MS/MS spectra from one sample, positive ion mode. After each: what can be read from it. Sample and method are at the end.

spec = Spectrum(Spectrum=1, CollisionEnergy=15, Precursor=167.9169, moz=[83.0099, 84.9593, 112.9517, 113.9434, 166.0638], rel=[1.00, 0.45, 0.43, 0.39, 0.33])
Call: Reads as inorganic or metal-containing ion. A better scan would help confirm this. It comes off at 896 s.

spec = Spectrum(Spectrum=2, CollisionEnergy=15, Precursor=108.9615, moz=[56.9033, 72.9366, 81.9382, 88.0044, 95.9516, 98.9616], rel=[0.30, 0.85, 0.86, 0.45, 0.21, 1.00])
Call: Reads as inorganic or metal-containing ion. A better scan would help confirm this. The spectrum may be mixed. It comes off at 815 s.

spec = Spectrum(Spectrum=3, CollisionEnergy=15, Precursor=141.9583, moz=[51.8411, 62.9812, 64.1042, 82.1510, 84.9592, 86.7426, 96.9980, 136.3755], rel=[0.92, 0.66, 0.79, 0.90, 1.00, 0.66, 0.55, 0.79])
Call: Reads as inorganic or metal-containing ion. A better scan would help confirm this. The spectrum may be mixed. It comes off at 827 s.

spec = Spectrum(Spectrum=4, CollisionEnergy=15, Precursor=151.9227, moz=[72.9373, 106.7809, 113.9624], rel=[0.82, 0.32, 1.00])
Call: Reads as inorganic or metal-containing ion. A better scan would help confirm this. It comes off at 876 s.

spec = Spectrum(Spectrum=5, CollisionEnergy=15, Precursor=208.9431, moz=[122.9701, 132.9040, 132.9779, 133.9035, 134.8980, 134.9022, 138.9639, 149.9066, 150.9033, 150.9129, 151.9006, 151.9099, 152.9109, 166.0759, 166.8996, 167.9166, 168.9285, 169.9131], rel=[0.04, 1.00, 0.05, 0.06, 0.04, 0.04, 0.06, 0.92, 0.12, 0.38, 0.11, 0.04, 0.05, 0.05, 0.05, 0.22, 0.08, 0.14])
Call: Reads as inorganic or metal-containing ion. It comes off at 887 s.

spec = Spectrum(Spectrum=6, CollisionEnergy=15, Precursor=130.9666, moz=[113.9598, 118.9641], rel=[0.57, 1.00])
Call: Reads as inorganic or metal-containing ion. A better scan would help confirm this. It comes off at 844 s.

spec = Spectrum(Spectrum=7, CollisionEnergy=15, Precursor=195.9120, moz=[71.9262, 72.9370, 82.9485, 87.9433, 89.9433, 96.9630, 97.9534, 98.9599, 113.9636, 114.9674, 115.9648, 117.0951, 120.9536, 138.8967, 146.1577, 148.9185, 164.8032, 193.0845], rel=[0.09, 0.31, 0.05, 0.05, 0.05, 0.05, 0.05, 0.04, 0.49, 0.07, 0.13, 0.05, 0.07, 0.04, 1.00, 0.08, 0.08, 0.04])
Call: Reads as inorganic or metal-containing ion. A better scan would help confirm this. It comes off at 827 s.

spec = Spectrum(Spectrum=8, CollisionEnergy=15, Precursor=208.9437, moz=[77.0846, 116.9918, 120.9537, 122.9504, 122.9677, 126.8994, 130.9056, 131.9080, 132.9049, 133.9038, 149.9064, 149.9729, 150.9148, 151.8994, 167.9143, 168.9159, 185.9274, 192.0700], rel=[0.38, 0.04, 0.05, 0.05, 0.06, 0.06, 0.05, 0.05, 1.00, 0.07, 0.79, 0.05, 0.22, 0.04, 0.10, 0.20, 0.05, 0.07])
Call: Reads as inorganic or metal-containing ion. It comes off at 847 s.

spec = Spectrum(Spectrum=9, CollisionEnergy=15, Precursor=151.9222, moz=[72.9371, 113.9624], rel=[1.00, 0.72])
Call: Reads as inorganic or metal-containing ion. A better scan would help confirm this. It comes off at 892 s.

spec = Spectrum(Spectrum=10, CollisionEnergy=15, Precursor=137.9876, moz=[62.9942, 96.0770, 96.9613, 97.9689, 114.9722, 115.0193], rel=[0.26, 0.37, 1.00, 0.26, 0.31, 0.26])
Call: Reads as inorganic or metal-containing ion. A better scan would help confirm this. It comes off at 891 s.

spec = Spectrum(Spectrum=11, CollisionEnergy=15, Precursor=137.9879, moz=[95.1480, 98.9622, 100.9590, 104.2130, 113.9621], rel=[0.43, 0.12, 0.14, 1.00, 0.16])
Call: Reads as inorganic or metal-containing ion. A better scan would help confirm this. It comes off at 900 s.

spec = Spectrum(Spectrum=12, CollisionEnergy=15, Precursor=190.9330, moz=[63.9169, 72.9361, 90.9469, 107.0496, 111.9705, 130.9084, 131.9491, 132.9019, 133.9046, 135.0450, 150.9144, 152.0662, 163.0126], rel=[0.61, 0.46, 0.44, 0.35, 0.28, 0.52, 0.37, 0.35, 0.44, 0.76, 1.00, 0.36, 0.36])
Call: Reads as inorganic or metal-containing ion. A better scan would help confirm this. It comes off at 843 s.

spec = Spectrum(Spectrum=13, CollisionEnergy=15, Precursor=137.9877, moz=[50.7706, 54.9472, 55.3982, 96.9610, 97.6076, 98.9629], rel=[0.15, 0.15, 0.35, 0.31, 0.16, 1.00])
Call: Reads as inorganic or metal-containing ion. A better scan would help confirm this. It comes off at 867 s.

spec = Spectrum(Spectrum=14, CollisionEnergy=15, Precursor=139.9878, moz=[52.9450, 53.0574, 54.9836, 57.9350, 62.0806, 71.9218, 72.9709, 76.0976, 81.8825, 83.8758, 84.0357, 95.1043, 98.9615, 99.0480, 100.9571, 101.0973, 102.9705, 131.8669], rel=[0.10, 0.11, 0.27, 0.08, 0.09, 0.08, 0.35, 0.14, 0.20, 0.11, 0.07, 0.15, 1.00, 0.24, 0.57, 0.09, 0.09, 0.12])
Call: Reads as inorganic or metal-containing ion. A better scan would help confirm this. It comes off at 809 s.

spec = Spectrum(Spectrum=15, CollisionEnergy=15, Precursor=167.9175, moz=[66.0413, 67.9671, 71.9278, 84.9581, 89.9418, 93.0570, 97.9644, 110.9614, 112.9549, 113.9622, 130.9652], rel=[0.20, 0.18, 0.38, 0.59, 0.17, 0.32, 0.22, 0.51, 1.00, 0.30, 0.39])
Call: Reads as inorganic or metal-containing ion. A better scan would help confirm this. It comes off at 856 s.

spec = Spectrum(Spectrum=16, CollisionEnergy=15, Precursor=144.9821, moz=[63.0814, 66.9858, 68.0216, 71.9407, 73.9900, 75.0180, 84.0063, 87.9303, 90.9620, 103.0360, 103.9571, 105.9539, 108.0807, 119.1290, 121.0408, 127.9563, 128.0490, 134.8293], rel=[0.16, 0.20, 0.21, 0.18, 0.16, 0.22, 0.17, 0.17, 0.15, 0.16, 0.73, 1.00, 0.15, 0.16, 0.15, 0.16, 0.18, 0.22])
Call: Losses from the precursor: NH3 to 127.9563. It comes off at 797 s.

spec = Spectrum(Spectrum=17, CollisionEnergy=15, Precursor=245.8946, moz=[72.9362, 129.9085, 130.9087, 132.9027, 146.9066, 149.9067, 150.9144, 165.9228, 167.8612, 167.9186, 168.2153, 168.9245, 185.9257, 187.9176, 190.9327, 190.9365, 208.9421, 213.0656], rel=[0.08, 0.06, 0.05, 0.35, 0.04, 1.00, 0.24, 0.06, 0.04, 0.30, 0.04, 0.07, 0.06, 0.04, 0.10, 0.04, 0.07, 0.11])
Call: Reads as inorganic or metal-containing ion. It comes off at 853 s.

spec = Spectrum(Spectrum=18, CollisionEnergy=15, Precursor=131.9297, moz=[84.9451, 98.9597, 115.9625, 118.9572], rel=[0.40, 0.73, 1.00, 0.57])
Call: Reads as inorganic or metal-containing ion. A better scan would help confirm this. It comes off at 830 s.

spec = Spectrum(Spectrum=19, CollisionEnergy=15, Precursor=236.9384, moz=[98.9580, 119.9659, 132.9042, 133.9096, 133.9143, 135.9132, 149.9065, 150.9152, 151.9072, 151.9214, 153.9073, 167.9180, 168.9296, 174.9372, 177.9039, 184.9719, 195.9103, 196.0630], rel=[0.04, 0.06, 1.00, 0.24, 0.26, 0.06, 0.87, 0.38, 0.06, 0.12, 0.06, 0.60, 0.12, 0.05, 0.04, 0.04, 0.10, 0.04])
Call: Reads as inorganic or metal-containing ion. It comes off at 840 s.

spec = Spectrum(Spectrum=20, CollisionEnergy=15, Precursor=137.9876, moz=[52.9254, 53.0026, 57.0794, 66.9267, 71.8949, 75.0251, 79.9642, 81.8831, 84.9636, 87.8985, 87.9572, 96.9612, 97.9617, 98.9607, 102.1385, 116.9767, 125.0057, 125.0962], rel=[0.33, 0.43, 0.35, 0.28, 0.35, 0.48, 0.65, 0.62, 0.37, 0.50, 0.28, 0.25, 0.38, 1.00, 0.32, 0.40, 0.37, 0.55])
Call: Reads as inorganic or metal-containing ion. A better scan would help confirm this. It comes off at 826 s.

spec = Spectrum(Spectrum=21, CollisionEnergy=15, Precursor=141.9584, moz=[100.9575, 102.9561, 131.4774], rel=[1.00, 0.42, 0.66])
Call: Reads as inorganic or metal-containing ion. A better scan would help confirm this. It comes off at 836 s.

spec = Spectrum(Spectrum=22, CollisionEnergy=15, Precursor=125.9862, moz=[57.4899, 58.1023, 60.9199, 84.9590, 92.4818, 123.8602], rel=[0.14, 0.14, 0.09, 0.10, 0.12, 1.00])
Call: Reads as inorganic or metal-containing ion. A better scan would help confirm this. The spectrum may be mixed. It comes off at 819 s.

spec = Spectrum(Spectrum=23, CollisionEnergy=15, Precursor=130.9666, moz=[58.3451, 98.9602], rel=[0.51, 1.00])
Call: Reads as inorganic or metal-containing ion. A better scan would help confirm this. It comes off at 852 s.

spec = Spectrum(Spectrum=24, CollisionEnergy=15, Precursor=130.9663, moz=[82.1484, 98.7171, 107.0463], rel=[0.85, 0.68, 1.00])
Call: Reads as inorganic or metal-containing ion. A better scan would help confirm this. It comes off at 836 s.

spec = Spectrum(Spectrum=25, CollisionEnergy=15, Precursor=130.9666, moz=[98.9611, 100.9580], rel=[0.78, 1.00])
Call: Reads as inorganic or metal-containing ion. A better scan would help confirm this. It comes off at 860 s.

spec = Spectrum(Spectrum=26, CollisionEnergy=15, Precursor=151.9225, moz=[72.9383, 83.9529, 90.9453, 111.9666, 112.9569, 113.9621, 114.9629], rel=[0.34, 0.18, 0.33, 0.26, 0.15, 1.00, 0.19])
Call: Reads as inorganic or metal-containing ion. A better scan would help confirm this. It comes off at 848 s.

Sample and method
MS platform: Waters SYNAPT G2-S
